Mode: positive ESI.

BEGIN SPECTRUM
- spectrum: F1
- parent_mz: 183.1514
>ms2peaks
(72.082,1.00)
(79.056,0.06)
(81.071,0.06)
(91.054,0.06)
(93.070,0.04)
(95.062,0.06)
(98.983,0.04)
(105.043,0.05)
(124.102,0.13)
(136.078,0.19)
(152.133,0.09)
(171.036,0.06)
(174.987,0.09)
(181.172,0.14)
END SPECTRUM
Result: Small ions: 81.071 C6H9+. Formula: undetermined. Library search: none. Retention 3.6 min.

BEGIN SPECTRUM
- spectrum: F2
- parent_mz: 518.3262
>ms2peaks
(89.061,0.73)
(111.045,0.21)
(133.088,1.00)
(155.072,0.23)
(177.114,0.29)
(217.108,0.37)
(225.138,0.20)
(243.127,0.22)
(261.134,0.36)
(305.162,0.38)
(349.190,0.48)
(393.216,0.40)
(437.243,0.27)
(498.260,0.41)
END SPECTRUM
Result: Small ions: 89.061 C4H9O2+. Formula: undetermined. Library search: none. Retention 3.6 min.

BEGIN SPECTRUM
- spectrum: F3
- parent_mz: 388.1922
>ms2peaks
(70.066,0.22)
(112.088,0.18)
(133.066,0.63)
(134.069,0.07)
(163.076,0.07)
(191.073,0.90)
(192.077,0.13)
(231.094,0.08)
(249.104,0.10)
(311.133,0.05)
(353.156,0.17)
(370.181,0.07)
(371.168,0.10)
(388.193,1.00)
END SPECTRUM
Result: Mass differences fit H2O + NH3 to 353.156. Small ions: 70.066 C4H8N+. Formula: undetermined. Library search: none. Retention 3.6 min.

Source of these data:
Organism: Homo sapiens
MS platform: impact
This injection: extract: methanol-water (1:1); clinical group: healthy; material: feces; method: C18 reverse phase, positive ESI, Bruker Maxis Impact
Project: SEED Grants - - Fecal
